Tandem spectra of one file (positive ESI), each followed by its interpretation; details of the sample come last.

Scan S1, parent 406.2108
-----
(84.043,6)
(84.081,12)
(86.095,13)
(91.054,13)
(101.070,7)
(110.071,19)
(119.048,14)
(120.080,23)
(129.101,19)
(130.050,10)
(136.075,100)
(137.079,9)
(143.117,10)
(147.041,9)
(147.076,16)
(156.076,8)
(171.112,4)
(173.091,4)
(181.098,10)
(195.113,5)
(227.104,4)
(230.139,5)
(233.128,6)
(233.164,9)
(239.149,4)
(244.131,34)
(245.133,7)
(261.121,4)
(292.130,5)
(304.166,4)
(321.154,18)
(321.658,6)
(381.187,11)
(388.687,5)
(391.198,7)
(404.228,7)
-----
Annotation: Fragments with one fitting formula: 101.070 C4H9N2O+, 86.095 C5H12N+, 84.081 C5H10N+. Formula: undetermined. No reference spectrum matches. Observed at 121 s.

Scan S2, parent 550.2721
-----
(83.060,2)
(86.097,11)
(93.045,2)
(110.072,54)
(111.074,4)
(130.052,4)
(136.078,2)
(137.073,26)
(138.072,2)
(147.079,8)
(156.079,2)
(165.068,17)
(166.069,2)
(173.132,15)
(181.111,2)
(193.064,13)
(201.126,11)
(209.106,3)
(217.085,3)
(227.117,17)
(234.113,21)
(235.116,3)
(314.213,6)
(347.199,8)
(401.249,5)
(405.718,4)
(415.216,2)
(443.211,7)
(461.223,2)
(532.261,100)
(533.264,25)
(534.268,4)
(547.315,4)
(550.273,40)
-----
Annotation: Losses from the precursor: H2O to 532.261. Ranked ion formulas (unconfirmed): C32H41NO5P+ (92% of fragment height); C33H41ClNO4+ (92% of fragment height). Assuming C32H41NO5P+: fragment formulas: 532.261 C32H39NO4P+, 401.249 C28H33O2+, 314.213 C20H28NO2+, 201.126 C14H17O+, 173.132 C13H17+, 147.079 C10H11O+, 86.097 C5H12N+. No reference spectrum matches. Observed at 126 s.

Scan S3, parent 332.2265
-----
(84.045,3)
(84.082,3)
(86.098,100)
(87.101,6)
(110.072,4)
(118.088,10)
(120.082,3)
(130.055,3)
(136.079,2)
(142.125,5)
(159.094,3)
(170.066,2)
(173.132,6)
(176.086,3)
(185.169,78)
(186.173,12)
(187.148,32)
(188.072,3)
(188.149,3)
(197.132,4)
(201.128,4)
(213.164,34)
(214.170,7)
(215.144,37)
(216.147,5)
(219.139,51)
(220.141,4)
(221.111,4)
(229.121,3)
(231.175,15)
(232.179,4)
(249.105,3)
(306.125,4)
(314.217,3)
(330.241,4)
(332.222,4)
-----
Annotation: Fragments with one fitting formula: 118.088 C5H12NO2+, 86.098 C5H12N+. Possible markers: 86.098 (leucine or isoleucine immonium). Formula: undetermined. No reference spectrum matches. Observed at 127 s.

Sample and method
Sample origin: Staphylococcus haemolyticus
Mass spectrometer: maXis 4G
Study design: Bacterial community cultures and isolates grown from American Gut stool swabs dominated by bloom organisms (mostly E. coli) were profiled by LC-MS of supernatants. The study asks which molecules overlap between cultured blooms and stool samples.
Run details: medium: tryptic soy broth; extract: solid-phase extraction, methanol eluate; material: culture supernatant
Data set: AMG Bloom Attack
MassIVE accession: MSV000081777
